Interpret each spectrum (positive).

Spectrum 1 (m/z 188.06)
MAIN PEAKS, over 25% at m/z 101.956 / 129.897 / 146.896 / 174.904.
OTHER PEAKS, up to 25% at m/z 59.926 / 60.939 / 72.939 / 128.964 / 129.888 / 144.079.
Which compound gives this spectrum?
Likely inorganic or metal-containing ion. This scan alone may not settle the call. Estimated probability 0.78. Retention time: 19.4 min.

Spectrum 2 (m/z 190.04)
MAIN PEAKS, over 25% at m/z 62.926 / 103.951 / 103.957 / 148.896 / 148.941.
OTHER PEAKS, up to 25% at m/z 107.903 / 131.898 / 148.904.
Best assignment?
Likely inorganic or metal-containing ion. This scan alone may not settle the call. Estimated probability 0.78. Retention time: 19.4 min.

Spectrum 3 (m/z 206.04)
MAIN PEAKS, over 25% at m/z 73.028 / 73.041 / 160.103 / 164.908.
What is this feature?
Likely inorganic or metal-containing ion. This scan alone may not settle the call. Estimated probability 0.78. Retention time: 19.4 min.

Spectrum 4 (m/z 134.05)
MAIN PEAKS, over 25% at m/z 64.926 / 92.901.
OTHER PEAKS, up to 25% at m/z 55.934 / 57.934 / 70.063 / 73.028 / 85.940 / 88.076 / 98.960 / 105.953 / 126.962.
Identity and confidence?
Likely inorganic or metal-containing ion. Estimated probability 0.80. Retention time: 19.4 min.

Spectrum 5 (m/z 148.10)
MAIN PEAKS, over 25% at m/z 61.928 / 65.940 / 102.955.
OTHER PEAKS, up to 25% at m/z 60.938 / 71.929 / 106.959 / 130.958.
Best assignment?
Likely inorganic or metal-containing ion. Estimated probability 0.80. Retention time: 19.4 min.

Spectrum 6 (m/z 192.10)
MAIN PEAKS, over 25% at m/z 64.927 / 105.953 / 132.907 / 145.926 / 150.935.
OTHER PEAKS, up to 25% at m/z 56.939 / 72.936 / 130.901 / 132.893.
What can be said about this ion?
Likely inorganic or metal-containing ion. This scan alone may not settle the call. Estimated probability 0.78. Retention time: 19.4 min.

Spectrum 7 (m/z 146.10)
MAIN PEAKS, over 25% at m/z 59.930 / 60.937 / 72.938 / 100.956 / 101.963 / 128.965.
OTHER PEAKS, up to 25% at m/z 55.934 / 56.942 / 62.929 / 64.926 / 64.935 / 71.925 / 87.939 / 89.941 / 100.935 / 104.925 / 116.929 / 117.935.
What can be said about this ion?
Likely inorganic or metal-containing ion. Estimated probability 0.80. Retention time: 19.4 min.

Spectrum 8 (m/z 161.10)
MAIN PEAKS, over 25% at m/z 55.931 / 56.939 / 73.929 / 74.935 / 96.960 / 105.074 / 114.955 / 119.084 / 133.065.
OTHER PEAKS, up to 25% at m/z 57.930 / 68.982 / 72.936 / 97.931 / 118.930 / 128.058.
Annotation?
Likely inorganic or metal-containing ion. This scan alone may not settle the call. Estimated probability 0.78. Retention time: 19.4 min.

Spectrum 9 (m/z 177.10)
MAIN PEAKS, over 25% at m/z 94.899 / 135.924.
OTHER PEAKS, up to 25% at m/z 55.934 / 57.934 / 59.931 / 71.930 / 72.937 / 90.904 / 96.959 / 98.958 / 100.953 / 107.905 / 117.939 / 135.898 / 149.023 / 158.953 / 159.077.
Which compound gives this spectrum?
Likely inorganic or metal-containing ion. Estimated probability 0.80. Retention time: 19.4 min.

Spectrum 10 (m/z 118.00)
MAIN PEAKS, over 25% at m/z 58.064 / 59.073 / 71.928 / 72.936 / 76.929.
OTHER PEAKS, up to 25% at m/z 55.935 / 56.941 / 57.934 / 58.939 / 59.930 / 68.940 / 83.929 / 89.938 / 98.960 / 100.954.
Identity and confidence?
Likely inorganic or metal-containing ion. Estimated probability 0.80. Retention time: 19.4 min.

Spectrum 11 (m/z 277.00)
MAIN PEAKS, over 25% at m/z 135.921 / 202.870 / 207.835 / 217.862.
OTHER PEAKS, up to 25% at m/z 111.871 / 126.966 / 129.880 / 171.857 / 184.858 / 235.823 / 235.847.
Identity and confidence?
Likely inorganic or metal-containing ion. This scan alone may not settle the call. Estimated probability 0.78. Retention time: 19.4 min.

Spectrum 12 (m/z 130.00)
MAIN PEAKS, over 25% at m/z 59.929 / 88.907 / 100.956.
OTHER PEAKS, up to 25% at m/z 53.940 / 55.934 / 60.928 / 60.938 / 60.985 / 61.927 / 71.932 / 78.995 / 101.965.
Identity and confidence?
Likely inorganic or metal-containing ion. Estimated probability 0.80. Retention time: 19.4 min.

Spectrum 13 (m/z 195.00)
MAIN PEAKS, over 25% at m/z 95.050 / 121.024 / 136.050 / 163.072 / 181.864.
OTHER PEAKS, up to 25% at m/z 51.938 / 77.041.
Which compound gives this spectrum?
Likely inorganic or metal-containing ion. This scan alone may not settle the call. Estimated probability 0.78. Retention time: 19.4 min.

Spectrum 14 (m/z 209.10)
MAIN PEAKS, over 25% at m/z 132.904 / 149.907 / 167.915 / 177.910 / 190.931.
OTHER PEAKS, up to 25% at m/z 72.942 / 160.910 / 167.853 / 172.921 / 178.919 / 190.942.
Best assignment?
Likely inorganic or metal-containing ion. Estimated probability 0.80. Retention time: 19.4 min.

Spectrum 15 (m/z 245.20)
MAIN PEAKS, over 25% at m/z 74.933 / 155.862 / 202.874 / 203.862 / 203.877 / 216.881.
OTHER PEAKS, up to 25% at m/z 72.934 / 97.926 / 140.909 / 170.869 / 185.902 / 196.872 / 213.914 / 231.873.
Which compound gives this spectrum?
Likely inorganic or metal-containing ion. This scan alone may not settle the call. Estimated probability 0.78. Retention time: 19.4 min.

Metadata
Species: Mus musculus
MS platform: ABI Sciex 5600 TripleTOF
Material: serum
Treatment: untreated control
Genotype: wild type
Sample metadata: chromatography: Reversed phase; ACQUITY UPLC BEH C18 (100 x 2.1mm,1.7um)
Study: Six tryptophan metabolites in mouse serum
